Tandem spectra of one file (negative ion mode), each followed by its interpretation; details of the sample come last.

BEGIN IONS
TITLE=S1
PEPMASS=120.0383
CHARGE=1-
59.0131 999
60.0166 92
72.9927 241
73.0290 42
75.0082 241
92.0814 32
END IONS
[M-H]- of C4H8O4; a weak lead is 4-Deoxythreonic acid, CC(O)C(O)C(=O)O or something close to it. What was isolated is the M+1 isotope of that ion. It comes off at 1.0 min. Energy setting: 40.

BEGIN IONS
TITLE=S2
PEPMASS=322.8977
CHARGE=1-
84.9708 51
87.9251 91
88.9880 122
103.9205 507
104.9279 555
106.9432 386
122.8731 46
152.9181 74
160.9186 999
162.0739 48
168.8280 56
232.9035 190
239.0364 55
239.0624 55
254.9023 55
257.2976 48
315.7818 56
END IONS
Likely inorganic or metal-containing ion. It comes off at 1.0 min. Energy setting: 40.

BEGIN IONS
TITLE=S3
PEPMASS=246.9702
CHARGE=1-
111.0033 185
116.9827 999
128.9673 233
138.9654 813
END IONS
Likely inorganic or metal-containing ion. This scan alone may not settle the call. It comes off at 1.0 min. Energy setting: 40.

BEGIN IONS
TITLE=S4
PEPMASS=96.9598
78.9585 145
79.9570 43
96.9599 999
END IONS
Ion formula HO4S-; adduct and structure open. Possibly formed in the source. It comes off at 1.1 min. Energy setting: 40.

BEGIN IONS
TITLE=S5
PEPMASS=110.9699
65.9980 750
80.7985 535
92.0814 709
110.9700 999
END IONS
Likely inorganic or metal-containing ion. This scan alone may not settle the call. It comes off at 1.1 min. Energy setting: 40.

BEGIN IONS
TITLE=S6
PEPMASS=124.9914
79.9569 58
96.9599 999 HO4S- hydrogen sulfate
124.9918 364 C2H5O4S- precursor
END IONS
Ethyl sulfate, CCOS(=O)(=O)O; C2H6O4S, [M-H]-. No standard was run. Class: Organic sulfuric acids and derivatives. It comes off at 1.1 min. Energy setting: 40.
Structure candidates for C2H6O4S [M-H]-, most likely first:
  Ethyl sulfate, CCOS(=O)(=O)O: 96%
  something else: 4%

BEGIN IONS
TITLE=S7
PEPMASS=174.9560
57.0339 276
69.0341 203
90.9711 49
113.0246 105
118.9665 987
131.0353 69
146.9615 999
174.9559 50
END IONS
Likely calcium adduct ion: CaC3H3O6-. It comes off at 1.1 min. Energy setting: 40.

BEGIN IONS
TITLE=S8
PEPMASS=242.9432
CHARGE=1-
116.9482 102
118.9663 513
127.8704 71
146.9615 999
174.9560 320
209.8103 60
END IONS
Likely inorganic or metal-containing ion. It comes off at 1.1 min. Energy setting: 40.

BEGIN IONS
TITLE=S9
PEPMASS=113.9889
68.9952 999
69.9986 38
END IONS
Likely Trifluoroacetic acid, O=C(O)C(F)(F)F (C2HF3O2, [M-H]-). Class: Carboxylic acids and derivatives. What was isolated is the M+1 isotope of that ion. It comes off at 1.1 min. Energy setting: 40.

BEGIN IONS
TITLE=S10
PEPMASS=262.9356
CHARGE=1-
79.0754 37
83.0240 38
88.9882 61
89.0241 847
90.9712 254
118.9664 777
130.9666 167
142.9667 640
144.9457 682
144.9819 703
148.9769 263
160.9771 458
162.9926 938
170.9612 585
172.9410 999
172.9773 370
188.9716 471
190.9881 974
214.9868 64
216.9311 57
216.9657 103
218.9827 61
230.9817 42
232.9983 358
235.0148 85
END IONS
Likely inorganic or metal-containing ion. The spectrum may be mixed. It comes off at 1.2 min. Energy setting: 40.

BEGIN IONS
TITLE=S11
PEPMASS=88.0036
60.9925 999 CHO3-
66.0336 44
71.0135 161
END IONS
Tentative composition C2H2NO3-. It comes off at 1.2 min. Energy setting: 40.
Structure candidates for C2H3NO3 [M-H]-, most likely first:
  Oxamic acid, NC(=O)C(=O)O: 30%
  something else: 70%

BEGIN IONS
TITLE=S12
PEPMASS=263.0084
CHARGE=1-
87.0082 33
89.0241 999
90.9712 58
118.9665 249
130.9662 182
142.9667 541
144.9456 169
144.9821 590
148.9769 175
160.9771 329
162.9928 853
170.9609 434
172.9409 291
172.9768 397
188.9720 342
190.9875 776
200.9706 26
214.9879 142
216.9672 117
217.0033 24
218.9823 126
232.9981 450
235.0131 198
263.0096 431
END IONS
Likely inorganic or metal-containing ion. It comes off at 1.2 min. Energy setting: 40.

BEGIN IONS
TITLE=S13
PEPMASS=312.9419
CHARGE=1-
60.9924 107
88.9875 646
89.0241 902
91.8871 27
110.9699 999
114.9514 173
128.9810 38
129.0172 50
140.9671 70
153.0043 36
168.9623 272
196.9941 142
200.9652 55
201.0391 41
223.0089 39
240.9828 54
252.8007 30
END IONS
Likely inorganic or metal-containing ion. It comes off at 1.2 min. Energy setting: 40.

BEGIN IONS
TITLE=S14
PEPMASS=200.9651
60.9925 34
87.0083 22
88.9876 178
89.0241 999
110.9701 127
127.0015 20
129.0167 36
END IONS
Likely inorganic or metal-containing ion. This scan alone may not settle the call. The spectrum may be mixed. It comes off at 1.2 min. Energy setting: 40.

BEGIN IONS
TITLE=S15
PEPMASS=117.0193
55.0184 241 C3H3O-
57.0254 28
60.9925 631 CHO3-
64.0719 29
71.0133 68 C3H3O2-
71.0498 39
72.0451 185
73.0289 382 C3H5O2-
74.0243 999
75.0277 51
110.0998 34
117.0197 151 C4H5O4- precursor
END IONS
Ion formula C4H5O4-; adduct and structure open. The spectrum may be mixed. It comes off at 1.2 min. Energy setting: 40.

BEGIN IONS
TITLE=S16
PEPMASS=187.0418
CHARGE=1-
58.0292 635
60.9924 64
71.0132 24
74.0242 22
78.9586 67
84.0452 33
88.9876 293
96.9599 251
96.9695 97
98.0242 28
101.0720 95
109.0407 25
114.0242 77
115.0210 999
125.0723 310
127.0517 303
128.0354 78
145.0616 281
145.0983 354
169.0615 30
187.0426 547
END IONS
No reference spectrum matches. Formula: undetermined. The spectrum may be mixed. It comes off at 1.3 min. Energy setting: 40.

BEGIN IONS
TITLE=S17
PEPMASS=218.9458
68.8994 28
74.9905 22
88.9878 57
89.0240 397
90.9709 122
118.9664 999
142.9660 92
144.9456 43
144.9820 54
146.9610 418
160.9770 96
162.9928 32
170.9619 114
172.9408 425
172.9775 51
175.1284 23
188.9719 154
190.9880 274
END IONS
Likely inorganic or metal-containing ion. It comes off at 1.3 min. Energy setting: 40.

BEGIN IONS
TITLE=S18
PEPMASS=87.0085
59.0129 34 C2H3O2-
68.3534 26
87.0083 999 C3H3O3- precursor
END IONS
Tentative composition C3H3O3-. Another ion of the same compound would help confirm this. It comes off at 1.3 min. Energy setting: 40.

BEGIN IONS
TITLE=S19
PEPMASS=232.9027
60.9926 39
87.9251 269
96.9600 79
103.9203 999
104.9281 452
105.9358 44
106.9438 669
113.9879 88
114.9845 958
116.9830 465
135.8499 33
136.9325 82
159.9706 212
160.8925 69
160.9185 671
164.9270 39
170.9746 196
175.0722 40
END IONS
Likely inorganic or metal-containing ion. It comes off at 1.3 min. Energy setting: 40.

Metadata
Source: Canis lupus familiaris
Acquired on: Thermo Q Exactive Orbitrap
Preparation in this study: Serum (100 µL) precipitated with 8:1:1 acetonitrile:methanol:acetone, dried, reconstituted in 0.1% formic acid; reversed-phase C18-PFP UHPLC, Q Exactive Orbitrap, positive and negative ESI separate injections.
Material: serum
Sample: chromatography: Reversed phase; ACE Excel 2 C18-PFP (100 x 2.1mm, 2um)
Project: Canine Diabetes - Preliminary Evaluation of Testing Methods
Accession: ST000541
